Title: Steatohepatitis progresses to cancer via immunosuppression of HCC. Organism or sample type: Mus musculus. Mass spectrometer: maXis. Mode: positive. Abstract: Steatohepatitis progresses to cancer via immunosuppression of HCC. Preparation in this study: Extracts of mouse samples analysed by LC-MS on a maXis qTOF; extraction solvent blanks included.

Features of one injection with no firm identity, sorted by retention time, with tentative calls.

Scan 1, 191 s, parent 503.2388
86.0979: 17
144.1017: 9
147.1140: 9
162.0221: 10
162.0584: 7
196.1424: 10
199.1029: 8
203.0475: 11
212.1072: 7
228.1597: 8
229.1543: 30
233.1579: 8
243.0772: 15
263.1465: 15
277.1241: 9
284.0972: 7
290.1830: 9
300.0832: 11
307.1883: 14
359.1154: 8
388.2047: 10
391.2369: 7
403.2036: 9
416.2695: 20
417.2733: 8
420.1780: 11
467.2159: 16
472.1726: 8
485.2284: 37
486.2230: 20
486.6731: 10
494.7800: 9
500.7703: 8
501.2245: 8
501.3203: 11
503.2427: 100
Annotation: Mass differences fit H2O to 485.2284, 2 H2O to 467.2159.

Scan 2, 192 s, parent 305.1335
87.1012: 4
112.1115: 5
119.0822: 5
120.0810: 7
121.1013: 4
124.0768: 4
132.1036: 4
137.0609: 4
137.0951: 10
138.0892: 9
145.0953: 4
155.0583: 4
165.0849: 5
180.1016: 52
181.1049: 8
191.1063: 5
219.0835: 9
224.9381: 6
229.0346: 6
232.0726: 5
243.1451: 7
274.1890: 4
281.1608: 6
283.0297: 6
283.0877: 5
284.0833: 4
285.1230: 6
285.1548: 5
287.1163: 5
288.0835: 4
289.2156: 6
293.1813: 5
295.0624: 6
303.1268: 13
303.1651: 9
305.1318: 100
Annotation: Low-mass fragments fit 145.0953 C6H13N2O2+, 121.1013 C9H13+, 120.0810 C8H10N+, 112.1115 C7H14N+. Candidate ion formulas, none certain: C12H21N2O7+ (score 0.12, explains 50%).

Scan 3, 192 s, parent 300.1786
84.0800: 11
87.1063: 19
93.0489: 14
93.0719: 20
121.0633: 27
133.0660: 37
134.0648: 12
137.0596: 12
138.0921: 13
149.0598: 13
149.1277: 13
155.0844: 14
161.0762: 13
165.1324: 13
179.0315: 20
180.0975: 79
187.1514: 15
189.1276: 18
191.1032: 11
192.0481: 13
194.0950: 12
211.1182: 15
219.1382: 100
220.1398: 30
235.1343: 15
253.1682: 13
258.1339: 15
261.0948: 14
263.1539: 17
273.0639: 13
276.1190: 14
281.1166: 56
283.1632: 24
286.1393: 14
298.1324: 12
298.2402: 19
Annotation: Tentative composition C15H26NO5+.

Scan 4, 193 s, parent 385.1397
116.0677: 5
117.0774: 2
120.0806: 5 [C8H10N+]
121.0881: 2
126.0536: 2
139.0125: 2
147.1059: 2
162.0895: 4
170.1004: 2
179.0388: 2
179.0928: 5
180.0720: 5
180.1000: 100 [C10H14NO2+]
181.1040: 11
181.1366: 2
186.2325: 2
192.0766: 2
199.1036: 2
228.1740: 2
243.1425: 2
245.1263: 3
253.1593: 3
260.0653: 2
299.0876: 2
303.1682: 70 [C17H23N2O3+ (H2O3S lost)]
304.1751: 12
305.1826: 26 [C17H25N2O3+ (SO3 lost)]
306.1864: 4
313.0681: 2
313.1468: 2
347.1880: 4
365.0851: 2
365.1904: 3
366.1978: 2
383.1035: 3
383.1951: 4
Annotation: Tentative composition C17H25N2O6S+. A better scan would help confirm this.

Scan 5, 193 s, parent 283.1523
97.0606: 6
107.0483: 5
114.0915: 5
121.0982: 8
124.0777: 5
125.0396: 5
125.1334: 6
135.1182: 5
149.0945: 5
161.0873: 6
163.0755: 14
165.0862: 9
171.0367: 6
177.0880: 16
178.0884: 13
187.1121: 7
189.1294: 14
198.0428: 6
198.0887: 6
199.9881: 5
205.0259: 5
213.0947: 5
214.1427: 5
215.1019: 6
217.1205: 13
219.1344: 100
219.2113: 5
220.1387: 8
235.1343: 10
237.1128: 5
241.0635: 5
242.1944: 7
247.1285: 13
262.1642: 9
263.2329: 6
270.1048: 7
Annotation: Ion C15H23O5+, likely [M+H]+ of C15H22O5; structure open. Much of the strong signal is not assigned to this ion.

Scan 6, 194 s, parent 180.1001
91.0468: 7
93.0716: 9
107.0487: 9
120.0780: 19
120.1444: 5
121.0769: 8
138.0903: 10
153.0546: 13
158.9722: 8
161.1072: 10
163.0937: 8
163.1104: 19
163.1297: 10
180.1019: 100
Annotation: Tentative composition C10H14NO2+. A better scan would help confirm this.

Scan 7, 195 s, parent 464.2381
157.1039: 4
163.0149: 4
167.0689: 4 [C9H11O3+]
173.1142: 4
186.1127: 4 [C9H16NO3+]
193.1250: 4
200.1413: 4
236.0611: 9
239.1070: 4 [C16H15O2+]
241.1054: 4
254.0693: 7
265.1000: 4
268.1159: 4
269.1901: 4 [C19H25O+]
291.0875: 4
293.1154: 4 [C19H17O3+]
321.1802: 4
322.1940: 5 [C13H28N3O6+]
331.1808: 4 [C13H28N2NaO6+]
347.2065: 4 [C17H31O7+]
349.1667: 7
350.2035: 10
351.2057: 7
359.1301: 5
361.1460: 12
367.1768: 13
377.1319: 6 [C16H22N2NaO7+ (C5H13N lost)]
379.1519: 17
397.8546: 4
442.0985: 5
443.1128: 10
443.2974: 4
461.2051: 5
461.2545: 6
462.1760: 4
464.2386: 100 [C21H35N3NaO7+ precursor]
Annotation: Composition C21H35N3NaO7+; not identified further. Class: Carboxylic acids and derivatives. Another ion of the same compound would help confirm this.

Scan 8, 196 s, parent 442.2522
86.0965: 55 [C5H12N+]
87.1020: 10
116.0706: 61 [C5H10NO2+]
139.0023: 10
139.0836: 15
152.0535: 10 [C4H10NO5+]
153.1131: 10
156.0669: 11
159.0913: 11 [C10H11N2+]
180.1019: 18 [C10H14NO2+]
188.0197: 10 [C6H6NO6+]
199.1444: 10 [C10H19N2O2+]
200.1259: 69 [C10H18NO3+]
205.0495: 17 [C11H9O4+]
211.1472: 25 [C16H19+]
214.1732: 10
215.1364: 57 [C10H19N2O3+]
228.1199: 55 [C6H18N3O6+]
229.1243: 11
229.1552: 22 [C11H21N2O3+]
254.0815: 10
254.1823: 12
255.1637: 10
283.1708: 12
296.2325: 10 [C16H30N3O2+]
305.1801: 10
327.1911: 100 [C16H27N2O5+]
328.1958: 15
373.2080: 10
397.1474: 12
410.2089: 15
411.0962: 12
423.2412: 10
440.1375: 22
440.1786: 13
440.2831: 26
Annotation: [M+H]+ of C21H35N3O7; a weak lead is COC(=O)CCC(=O)NC(CC(C)C)C(=O)NC(C(=O)N1CCCC1C(=O)O)C(C)C or something close to it. Class: Carboxylic acids and derivatives. A better scan would help confirm this.
Possible structures for C21H35N3O7 [M+H]+ (probability): COC(=O)CCC(=O)NC(CC(C)C)C(=O)NC(C(=O)N1CCCC1C(=O)O)C(C)C, p=9%; CC(C)CC(NC(=O)CCCC(=O)O)C(=O)NC(C(=O)N1CCCC1C(=O)O)C(C)C (in silico), p=3%; not listed, p=88%

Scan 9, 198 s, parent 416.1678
84.0799: 5 [C5H10N+]
86.0952: 5 [C5H12N+]
115.0533: 4 [C9H7+]
116.0669: 5
119.8602: 4
124.0302: 4
157.0979: 6
171.1093: 4
173.1319: 5 [C13H17+]
179.0330: 77 [C9H7O4+]
180.1023: 7 [C10H14NO2+]
183.1152: 9 [C14H15+]
185.1351: 4
197.0457: 9
208.0511: 5
211.1067: 5
213.1288: 5
229.0790: 4
233.1539: 5 [C15H21O2+]
242.1208: 5
248.1558: 4
251.1189: 6
255.0376: 4
262.0883: 5
267.1739: 7 [C19H23O+]
284.1336: 5
298.9135: 7
299.0879: 100 [C17H15O5+]
300.0933: 22
301.0963: 7
377.1291: 4
387.6524: 5
392.1921: 4
398.2224: 5
402.1748: 5
407.2227: 4
Annotation: Tentative composition C22H26NO7+. A better scan would help confirm this.

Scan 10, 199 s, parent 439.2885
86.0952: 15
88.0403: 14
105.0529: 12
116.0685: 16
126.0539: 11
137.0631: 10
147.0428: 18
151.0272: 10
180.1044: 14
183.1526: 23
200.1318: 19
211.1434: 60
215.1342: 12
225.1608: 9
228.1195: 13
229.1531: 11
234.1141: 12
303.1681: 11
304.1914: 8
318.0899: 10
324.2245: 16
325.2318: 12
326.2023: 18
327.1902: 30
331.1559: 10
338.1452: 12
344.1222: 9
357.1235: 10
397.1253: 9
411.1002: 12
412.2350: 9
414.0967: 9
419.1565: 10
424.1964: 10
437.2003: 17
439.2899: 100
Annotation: Composition C22H39N4O5+; not identified further. A better scan would help confirm this.

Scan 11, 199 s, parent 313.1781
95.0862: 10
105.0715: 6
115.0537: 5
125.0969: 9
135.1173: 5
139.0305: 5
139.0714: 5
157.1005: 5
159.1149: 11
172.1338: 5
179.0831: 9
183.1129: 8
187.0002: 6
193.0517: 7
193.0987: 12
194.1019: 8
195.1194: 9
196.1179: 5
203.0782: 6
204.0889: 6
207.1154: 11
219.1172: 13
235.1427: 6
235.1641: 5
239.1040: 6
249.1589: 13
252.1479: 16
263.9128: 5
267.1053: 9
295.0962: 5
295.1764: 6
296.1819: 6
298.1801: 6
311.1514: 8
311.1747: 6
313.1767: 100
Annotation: Tentative composition C20H25O3+.

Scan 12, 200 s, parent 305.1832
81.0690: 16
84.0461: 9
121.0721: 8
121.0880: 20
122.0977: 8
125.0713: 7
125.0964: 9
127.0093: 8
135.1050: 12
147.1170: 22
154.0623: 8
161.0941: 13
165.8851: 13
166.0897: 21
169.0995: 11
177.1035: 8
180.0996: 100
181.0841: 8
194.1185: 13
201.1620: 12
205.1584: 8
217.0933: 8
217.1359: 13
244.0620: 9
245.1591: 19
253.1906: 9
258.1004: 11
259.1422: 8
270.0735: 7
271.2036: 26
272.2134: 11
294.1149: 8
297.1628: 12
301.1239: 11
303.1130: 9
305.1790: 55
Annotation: Low-mass fragments fit 147.1170 C11H15+, 125.0964 C8H13O+, 125.0713 C6H9N2O+. Candidate ion formulas, none certain: C17H25N2O3+ (score 0.08, explains 45%).

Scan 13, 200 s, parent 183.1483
84.9614: 2
85.0641: 7 [C5H9O+ (C5H10N2 lost)]
97.9691: 3
110.0568: 2
113.0257: 2
131.9750: 4
133.9594: 2
137.0969: 2
141.9598: 3
151.0480: 3
152.0553: 2
156.1378: 77 [C9H18NO+ (HCN lost)]
157.1409: 3
159.9678: 12
160.9877: 3
161.0617: 3
166.0912: 2
167.0093: 2
172.0780: 4
175.9835: 2
181.1561: 2
183.1488: 100 [C10H19N2O+ precursor]
Annotation: Ion C10H19N2O+, likely [M+H]+ of C10H18N2O; structure open. A better scan would help confirm this.

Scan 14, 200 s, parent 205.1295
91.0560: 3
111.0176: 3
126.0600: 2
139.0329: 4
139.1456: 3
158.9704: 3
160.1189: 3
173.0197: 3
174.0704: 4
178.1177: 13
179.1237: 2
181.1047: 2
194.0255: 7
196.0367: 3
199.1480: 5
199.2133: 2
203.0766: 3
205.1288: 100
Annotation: Composition C10H18N2NaO+; not identified further. A better scan would help confirm this.

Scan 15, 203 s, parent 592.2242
120.0758: 6
126.0240: 16
135.0973: 5
173.0978: 7 [C9H17OS+]
173.1367: 6
185.0945: 7 [C13H13O+]
197.1321: 6 [C15H17+]
199.1474: 9 [C15H19+]
209.1321: 68 [C16H17+]
210.1307: 6 [C12H20NS+]
211.1366: 7
227.1410: 15 [C16H19O+]
229.1521: 10
264.1504: 6
315.2088: 6 [C24H27+]
333.2199: 33 [C24H29O+]
343.1700: 6 [C21H27O2S+]
351.2324: 21
352.2359: 7
373.1504: 5
458.2239: 8
462.2456: 7 [C25H36NO7+]
476.2459: 85
477.2487: 21
487.1192: 8
494.1954: 5
494.2544: 100 [C26H40NO6S+ (H2O4S lost)]
495.2614: 29
496.2634: 11
512.2620: 31 [C26H42NO7S+ (SO3 lost)]
513.2677: 6
569.3116: 8
589.1341: 6
589.1671: 6
590.2862: 7
592.2230: 6 [C26H42NO10S2+ precursor]
Annotation: Tentative composition C26H42NO10S2+. A better scan would help confirm this.

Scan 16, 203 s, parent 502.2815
121.0652: 37 [C8H9O+]
125.0994: 11
126.0215: 34 [C2H8NO3S+]
128.0663: 13
133.0649: 22 [C9H9O+]
159.1153: 20 [C12H15+]
160.1209: 11
180.1025: 17 [C10H14NO2+]
181.1021: 13
183.1136: 15
205.0808: 22
213.1243: 17
233.1435: 14
239.1758: 13
245.1381: 12 [C12H21O5+]
281.2286: 16 [C18H33S+]
286.6893: 15
303.1774: 14 [C15H27O6+]
314.1514: 16
319.1162: 27
323.2310: 35
324.2374: 16 [C15H34NO6+]
380.2389: 16 [C21H34NO5+]
396.7366: 12
397.1343: 16
413.1721: 16
437.1521: 13
448.2606: 18
449.2631: 18
466.2593: 100 [C25H40NO5S+ (2 H2O lost)]
468.2273: 16
469.1956: 17
484.2729: 43 [C25H42NO6S+ (H2O lost)]
486.2291: 13
492.2414: 16
500.1951: 12
Annotation: Tentative composition C25H44NO7S+. Class: Steroids and steroid derivatives.
